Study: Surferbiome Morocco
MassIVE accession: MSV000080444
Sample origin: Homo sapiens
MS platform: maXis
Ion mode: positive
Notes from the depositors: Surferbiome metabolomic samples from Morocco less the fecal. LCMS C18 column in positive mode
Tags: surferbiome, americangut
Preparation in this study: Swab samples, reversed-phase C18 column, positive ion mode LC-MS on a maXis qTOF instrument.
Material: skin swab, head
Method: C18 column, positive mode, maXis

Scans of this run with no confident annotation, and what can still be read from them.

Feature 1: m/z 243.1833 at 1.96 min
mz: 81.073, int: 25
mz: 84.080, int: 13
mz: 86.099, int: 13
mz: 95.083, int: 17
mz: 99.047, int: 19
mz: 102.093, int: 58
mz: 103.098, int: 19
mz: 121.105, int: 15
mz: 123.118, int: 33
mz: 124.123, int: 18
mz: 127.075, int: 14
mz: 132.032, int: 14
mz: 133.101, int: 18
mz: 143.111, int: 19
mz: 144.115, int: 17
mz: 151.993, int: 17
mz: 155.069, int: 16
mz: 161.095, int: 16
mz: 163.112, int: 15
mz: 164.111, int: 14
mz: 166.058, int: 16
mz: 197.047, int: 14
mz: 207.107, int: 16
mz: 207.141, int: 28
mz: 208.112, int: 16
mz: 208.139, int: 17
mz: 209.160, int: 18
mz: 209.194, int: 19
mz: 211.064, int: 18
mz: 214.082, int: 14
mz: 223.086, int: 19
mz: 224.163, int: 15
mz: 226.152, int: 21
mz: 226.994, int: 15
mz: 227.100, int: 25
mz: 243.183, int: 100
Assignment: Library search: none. No confident formula. Mass differences fit H2S to 209.194. By mass alone: 123.118 C9H15+, 86.099 C5H12N+, 84.080 C5H10N+. Possible markers: 86.099 (leucine or isoleucine immonium), 84.080 (lysine or pipecolate immonium).

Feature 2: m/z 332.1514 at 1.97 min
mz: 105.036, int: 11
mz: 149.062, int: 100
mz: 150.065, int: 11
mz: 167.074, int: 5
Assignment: Likely Diethylene glycol dibenzoate, O=C(OCCOCCOC(=O)c1ccccc1)c1ccccc1 or a close isomer (C18H18O5, [M+NH4]+). Class: Benzene and substituted derivatives. (p = 0.86).
Ranked candidates for C18H18O5 [M+NH4]+: Diethylene glycol dibenzoate, O=C(OCCOCCOC(=O)c1ccccc1)c1ccccc1: 47%; none of these: 53%

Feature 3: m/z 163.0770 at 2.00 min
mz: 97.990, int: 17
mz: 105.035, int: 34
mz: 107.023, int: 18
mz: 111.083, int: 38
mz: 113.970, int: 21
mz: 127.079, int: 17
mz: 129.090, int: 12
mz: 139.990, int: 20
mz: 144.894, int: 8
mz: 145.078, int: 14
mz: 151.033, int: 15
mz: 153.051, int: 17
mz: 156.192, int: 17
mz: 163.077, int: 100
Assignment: Tentative composition C10H11O2+. A better scan would help confirm this.

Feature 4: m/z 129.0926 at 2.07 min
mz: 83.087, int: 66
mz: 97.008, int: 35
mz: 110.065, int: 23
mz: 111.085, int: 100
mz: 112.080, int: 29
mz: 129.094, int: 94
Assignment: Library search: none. No confident formula. Mass differences fit CH2O2 to 83.087. By mass alone: 83.087 C6H11+.

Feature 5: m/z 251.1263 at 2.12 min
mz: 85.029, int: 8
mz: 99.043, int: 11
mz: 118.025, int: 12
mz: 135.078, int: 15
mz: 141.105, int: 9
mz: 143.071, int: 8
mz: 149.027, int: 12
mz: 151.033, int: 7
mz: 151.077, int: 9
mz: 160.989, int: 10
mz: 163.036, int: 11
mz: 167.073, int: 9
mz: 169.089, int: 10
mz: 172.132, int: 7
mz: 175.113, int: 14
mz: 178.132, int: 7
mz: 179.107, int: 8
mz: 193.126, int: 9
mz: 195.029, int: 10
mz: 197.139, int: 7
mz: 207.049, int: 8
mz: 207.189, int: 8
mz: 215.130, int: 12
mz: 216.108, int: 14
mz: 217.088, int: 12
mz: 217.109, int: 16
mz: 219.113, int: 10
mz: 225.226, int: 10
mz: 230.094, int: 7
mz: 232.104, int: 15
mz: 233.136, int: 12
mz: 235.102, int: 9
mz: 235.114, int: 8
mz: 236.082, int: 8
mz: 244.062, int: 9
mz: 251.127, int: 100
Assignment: Tentative composition C12H20NaO4+. This ion alone may not settle the call.

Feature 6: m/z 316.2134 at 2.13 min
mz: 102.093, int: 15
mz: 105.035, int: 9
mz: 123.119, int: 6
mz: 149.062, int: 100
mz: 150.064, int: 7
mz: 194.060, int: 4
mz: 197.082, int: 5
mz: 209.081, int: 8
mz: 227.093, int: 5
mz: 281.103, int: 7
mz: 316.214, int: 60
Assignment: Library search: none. Ranked ion formulas (unconfirmed): C16H30NO5+ (score 0.56, explains 49%). Top candidate: [M+H]+ of C16H29NO5. By mass alone: 123.119 C9H15+.

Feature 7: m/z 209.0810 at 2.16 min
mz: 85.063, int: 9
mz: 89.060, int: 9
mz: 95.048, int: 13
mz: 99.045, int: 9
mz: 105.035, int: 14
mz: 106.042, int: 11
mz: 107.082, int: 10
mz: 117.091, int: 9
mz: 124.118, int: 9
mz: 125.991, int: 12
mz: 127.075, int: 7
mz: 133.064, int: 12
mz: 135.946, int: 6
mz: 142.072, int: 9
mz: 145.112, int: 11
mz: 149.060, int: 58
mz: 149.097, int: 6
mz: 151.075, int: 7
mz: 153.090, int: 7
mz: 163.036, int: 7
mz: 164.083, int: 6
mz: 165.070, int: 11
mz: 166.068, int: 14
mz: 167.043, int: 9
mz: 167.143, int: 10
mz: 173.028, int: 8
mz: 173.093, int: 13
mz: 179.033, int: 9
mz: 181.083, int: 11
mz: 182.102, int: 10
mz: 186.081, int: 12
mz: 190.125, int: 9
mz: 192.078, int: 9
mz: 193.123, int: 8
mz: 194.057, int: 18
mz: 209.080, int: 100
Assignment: Tentative composition C11H13O4+. A better scan would help confirm this.

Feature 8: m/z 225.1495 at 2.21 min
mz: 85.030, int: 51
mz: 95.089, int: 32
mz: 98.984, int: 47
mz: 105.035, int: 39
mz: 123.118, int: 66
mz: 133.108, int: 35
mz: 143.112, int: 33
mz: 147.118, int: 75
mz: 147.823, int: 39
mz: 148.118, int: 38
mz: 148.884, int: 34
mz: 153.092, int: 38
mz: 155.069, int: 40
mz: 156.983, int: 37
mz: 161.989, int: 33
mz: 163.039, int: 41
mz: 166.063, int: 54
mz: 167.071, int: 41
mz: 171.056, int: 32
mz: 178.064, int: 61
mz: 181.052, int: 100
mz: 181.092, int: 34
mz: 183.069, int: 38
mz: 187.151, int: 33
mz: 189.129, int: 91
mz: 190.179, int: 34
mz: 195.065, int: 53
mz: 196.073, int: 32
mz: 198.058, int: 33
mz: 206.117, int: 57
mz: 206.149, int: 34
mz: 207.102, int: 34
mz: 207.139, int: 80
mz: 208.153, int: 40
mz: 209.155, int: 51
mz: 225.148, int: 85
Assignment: Tentative composition C13H21O3+. Much of the strong signal is not assigned to this ion.

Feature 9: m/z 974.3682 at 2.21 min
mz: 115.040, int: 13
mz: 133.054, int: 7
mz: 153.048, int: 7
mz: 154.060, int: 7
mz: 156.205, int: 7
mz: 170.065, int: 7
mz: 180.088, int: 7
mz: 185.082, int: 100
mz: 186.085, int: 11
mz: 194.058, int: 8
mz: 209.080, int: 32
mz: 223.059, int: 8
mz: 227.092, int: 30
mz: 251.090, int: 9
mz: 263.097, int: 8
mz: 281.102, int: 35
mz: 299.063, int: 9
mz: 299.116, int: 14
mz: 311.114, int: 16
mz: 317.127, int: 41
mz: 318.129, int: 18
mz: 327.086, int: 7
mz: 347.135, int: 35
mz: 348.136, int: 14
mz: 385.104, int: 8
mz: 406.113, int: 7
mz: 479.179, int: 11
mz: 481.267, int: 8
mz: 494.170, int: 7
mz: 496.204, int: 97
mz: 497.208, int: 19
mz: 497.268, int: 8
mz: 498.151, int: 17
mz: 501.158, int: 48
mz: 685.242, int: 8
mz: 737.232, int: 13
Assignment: Likely Kelampayoside A, COc1cc(OC2OC(COC3OCC(O)(CO)C3O)C(O)C(O)C2O)cc(OC)c1OC or a close isomer (C20H30O13, [2M+NH4]+). Class: Organooxygen compounds. This ion alone may not settle the call. (p = 0.78)

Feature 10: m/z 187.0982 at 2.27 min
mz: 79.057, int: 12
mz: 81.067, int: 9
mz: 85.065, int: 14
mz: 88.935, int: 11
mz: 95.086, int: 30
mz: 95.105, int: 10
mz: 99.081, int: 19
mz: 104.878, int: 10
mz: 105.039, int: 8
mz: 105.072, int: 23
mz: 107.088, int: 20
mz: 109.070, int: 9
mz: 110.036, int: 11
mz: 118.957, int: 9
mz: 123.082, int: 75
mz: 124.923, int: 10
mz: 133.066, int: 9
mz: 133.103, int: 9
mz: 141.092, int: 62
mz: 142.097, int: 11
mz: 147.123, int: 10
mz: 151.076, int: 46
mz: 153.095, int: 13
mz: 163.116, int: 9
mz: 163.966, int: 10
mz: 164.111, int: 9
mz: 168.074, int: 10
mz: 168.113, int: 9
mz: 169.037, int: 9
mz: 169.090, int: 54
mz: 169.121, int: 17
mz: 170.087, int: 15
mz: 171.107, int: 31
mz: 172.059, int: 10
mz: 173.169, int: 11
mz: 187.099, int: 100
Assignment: Ion C9H15O4+, likely [M+H]+ of C9H14O4; structure open.

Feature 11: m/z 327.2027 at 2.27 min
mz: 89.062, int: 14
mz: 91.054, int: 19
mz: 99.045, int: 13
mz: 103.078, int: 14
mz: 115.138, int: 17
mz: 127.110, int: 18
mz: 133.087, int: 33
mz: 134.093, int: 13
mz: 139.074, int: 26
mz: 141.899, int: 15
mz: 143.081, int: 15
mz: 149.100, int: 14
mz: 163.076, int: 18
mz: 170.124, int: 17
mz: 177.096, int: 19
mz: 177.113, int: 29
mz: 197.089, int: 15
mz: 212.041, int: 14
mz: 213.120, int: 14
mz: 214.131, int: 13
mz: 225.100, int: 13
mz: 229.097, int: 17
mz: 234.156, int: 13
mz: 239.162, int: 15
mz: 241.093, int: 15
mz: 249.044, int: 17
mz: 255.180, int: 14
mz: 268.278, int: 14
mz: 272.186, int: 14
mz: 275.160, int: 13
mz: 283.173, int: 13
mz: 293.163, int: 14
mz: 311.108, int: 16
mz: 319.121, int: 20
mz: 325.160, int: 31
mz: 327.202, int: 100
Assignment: [M+H]+ of C14H30O8; best candidate, uncertain: heptaethylene glycol, OCCOCCOCCOCCOCCOCCOCCO.

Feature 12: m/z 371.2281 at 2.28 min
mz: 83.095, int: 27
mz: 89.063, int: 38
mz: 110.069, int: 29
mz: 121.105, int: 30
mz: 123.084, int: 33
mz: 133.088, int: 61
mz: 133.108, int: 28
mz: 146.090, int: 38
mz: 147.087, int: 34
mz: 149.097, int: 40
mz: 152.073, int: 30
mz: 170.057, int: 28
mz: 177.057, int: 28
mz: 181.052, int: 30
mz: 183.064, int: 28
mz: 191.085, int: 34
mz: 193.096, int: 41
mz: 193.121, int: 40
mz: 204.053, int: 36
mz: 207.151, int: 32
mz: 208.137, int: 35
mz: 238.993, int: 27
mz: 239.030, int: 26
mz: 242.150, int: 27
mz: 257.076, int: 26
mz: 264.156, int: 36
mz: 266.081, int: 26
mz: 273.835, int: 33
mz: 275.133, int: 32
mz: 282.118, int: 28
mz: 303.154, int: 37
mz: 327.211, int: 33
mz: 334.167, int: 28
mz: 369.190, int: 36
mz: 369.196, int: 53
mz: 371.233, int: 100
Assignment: Tentative composition C16H35O9+. A better scan would help confirm this. Much of the strong signal is not assigned to this ion.

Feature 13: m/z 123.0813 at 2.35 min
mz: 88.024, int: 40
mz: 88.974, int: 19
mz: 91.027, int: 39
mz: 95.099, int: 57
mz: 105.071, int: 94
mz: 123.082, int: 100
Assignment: Ion C8H11O+, likely [M+H]+ of C8H10O; structure open.

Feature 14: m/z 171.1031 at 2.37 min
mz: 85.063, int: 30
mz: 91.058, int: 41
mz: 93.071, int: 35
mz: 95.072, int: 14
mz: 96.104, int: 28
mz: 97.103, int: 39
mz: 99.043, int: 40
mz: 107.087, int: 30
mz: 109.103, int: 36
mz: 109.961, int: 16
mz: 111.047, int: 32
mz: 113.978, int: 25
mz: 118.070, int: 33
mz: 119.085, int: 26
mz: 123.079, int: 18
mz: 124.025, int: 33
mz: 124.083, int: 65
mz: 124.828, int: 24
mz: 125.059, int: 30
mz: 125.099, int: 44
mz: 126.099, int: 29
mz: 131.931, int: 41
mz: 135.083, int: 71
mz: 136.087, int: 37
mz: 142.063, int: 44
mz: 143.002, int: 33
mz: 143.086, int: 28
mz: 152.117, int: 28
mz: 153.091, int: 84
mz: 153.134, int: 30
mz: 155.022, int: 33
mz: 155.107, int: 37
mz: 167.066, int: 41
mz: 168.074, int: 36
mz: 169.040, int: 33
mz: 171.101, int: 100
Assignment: Tentative composition C9H15O3+.

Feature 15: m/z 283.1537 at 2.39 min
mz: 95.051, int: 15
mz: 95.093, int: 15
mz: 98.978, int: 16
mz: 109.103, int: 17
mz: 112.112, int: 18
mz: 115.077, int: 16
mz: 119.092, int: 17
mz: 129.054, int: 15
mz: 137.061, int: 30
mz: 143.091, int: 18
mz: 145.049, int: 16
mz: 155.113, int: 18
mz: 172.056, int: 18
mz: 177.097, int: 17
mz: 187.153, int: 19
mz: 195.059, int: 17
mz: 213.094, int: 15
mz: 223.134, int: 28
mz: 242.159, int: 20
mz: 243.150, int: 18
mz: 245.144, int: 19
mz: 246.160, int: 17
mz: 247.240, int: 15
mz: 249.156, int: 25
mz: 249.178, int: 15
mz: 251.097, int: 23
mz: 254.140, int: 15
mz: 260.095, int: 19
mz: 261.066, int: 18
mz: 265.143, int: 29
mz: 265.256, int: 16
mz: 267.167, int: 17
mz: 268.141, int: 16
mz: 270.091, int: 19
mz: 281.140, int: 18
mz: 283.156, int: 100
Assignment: Tentative composition C15H23O5+. A better scan would help confirm this. Much of the strong signal is not assigned to this ion.
